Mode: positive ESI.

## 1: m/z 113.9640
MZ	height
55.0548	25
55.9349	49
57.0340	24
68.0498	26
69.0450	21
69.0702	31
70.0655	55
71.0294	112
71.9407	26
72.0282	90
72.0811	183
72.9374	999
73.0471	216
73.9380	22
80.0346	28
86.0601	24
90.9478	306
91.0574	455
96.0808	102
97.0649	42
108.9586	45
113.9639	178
Reads as iron adduct ion (FeC2H4NO+). Elutes at 2.6 min.

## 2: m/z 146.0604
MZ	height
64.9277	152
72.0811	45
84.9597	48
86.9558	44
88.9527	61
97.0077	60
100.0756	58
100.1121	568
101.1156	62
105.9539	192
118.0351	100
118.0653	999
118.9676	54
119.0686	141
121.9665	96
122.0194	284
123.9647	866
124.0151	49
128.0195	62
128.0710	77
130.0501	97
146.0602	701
Neutral losses: CO to 118.0653. Ion formula C9H8NO+; adduct and structure open. Much of the strong signal is not assigned to this ion. Elutes at 2.9 min.

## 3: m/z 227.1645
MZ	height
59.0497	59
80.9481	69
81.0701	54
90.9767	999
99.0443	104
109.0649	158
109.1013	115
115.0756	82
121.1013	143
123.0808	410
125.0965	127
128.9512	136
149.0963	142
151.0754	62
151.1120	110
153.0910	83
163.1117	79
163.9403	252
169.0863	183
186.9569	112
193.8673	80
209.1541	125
Neutral losses: H2O to 209.1541. Main product ions: 169.0863 C9H13O3+, 123.0808 C8H11O+, 109.0649 C7H9O+. Ion formula C13H23O3+; adduct and structure open. Elutes at 2.9 min.

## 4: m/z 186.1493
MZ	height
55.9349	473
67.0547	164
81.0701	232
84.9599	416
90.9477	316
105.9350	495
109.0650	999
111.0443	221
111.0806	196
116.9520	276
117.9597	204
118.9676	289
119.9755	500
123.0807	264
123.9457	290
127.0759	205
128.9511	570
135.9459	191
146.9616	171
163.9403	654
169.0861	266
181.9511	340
Neutral losses: C3H9N to 127.0759. Ion formula probably C10H20NO2+. Much of the strong signal is not assigned to this ion. Elutes at 3.1 min.

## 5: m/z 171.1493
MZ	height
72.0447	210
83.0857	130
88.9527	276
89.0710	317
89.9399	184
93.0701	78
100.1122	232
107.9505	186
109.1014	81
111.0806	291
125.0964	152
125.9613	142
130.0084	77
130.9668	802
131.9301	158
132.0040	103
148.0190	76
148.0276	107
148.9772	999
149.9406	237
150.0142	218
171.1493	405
Ion formula probably C9H19N2O+. Much of the strong signal is not assigned to this ion. Elutes at 3.0 min.

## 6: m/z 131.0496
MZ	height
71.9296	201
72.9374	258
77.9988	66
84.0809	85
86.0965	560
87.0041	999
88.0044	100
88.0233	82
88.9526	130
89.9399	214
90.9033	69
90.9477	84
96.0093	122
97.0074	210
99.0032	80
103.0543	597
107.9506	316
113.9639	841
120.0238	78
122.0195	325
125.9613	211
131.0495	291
Neutral losses: CO to 103.0543. Small ions: 103.0543 C8H7+, 84.0809 C5H10N+. Elutes at 2.9 min.

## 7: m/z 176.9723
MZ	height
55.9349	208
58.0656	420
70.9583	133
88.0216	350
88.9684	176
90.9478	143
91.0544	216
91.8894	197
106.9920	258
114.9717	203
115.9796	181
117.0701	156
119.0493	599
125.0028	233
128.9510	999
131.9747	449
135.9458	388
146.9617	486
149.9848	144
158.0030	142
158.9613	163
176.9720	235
Reads as inorganic or metal-containing ion. Elutes at 2.7 min.

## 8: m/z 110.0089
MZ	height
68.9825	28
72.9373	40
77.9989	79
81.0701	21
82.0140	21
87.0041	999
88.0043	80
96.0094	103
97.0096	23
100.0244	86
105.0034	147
Reads as magnesium adduct ion (MgC3H4NO2+). Elutes at 3.0 min.

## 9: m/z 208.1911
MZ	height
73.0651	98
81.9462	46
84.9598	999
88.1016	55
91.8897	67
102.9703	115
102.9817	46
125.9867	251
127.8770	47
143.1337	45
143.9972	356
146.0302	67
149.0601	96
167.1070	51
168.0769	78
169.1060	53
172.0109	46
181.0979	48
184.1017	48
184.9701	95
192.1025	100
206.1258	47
Ion formula probably C10H26NO3+. This scan alone may not settle the call. Much of the strong signal is not assigned to this ion. Elutes at 2.7 min.

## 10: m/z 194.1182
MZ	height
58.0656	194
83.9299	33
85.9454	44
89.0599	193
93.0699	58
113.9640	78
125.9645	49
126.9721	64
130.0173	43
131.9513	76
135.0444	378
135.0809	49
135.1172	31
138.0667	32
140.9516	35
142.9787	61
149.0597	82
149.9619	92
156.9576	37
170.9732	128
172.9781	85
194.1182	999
Neutral losses: C2H7N to 149.0597, C3H9N to 135.0444. C11H16NO2+; most likely C11H15NO2 as [M+H]+. No structure assigned. This scan alone may not settle the call. Elutes at 2.7 min.

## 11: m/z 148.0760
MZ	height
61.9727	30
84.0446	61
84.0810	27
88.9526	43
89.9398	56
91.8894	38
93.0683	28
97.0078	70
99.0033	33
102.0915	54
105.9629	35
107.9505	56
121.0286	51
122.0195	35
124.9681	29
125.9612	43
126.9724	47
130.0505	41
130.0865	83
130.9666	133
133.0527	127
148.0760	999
C9H10NO+; most likely C9H9NO as [M+H]+. No structure assigned. Elutes at 2.8 min.

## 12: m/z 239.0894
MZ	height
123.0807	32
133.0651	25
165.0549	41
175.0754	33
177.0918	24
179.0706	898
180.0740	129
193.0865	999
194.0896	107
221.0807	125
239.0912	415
Ion formula C10H16NaO5+; adduct and structure open. This ion alone may not settle the call. Elutes at 2.7 min.

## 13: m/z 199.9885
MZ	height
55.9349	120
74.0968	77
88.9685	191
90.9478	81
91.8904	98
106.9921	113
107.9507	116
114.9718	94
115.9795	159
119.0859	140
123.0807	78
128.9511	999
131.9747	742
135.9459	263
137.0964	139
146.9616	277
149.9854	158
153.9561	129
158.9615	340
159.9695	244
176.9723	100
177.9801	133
Reads as inorganic or metal-containing ion. Elutes at 2.9 min.

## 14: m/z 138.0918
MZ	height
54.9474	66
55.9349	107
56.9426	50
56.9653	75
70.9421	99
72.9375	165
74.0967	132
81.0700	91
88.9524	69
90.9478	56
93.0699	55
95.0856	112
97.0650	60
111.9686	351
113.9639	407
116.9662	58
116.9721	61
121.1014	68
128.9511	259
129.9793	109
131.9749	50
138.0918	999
Neutral losses: HNCO to 95.0856, CH3NO to 93.0699. Ion formula probably C8H12NO+. The call may need more than this one scan. Much of the strong signal is not assigned to this ion. Elutes at 3.1 min.

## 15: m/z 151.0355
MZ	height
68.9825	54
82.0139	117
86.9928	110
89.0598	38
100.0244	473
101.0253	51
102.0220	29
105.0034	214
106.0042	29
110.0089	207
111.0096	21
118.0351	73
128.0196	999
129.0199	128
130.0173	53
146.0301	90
Reads as magnesium adduct ion (MgC5H7N2O2+). Elutes at 2.8 min.

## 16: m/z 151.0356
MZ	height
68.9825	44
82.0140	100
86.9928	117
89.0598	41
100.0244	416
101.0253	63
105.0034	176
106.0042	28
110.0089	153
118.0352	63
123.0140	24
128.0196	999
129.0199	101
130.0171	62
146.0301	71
Reads as magnesium adduct ion (MgC5H7N2O2+). Elutes at 3.1 min.

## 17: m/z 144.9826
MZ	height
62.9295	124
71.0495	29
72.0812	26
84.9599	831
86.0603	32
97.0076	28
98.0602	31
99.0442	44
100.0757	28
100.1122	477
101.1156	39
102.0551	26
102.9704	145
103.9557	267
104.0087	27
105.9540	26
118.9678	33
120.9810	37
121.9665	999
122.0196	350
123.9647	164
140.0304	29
Reads as inorganic or metal-containing ion. Elutes at 3.0 min.

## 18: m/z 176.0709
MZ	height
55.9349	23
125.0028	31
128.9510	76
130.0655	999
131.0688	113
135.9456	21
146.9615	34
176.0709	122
Neutral losses: CH2O2 to 130.0655. Likely Indole-3-acetic acid, O=C(O)Cc1c[nH]c2ccccc12 (C10H9NO2, [M+H]+). Likely class: Indoles and derivatives. Elutes at 3.1 min.
Possible structures for C10H9NO2 [M+H]+ (probability): Indole-3-acetic acid, O=C(O)Cc1c[nH]c2ccccc12 (0.80); something else (0.20)

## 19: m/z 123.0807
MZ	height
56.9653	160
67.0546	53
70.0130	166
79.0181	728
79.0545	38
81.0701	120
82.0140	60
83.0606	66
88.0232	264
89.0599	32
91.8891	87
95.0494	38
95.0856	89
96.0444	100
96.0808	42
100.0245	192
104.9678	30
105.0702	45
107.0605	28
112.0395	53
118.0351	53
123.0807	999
Neutral losses: CO to 95.0856, C2H2O to 81.0701. C8H11O+; most likely C8H10O as [M+H]+. No structure assigned. Elutes at 2.9 min.

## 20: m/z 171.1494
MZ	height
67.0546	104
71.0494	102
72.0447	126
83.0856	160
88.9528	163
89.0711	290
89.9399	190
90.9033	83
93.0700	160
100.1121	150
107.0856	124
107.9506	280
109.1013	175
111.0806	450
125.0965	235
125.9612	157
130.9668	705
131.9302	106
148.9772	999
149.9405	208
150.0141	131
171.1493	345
Fragment formulas: 111.0806 C7H11O+, 89.0711 C3H9N2O+. Ion formula probably C9H19N2O+. Much of the strong signal is not assigned to this ion. Elutes at 2.6 min.

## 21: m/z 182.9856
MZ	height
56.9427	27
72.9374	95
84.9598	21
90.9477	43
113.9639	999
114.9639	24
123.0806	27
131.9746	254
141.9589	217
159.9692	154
Reads as inorganic or metal-containing ion. Elutes at 3.0 min.

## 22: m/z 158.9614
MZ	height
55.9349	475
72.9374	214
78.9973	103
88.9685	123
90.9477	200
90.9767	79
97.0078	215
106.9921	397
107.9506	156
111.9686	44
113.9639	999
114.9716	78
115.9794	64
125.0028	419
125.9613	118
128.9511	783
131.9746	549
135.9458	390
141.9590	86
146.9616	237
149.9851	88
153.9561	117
Reads as inorganic or metal-containing ion. Elutes at 2.9 min.
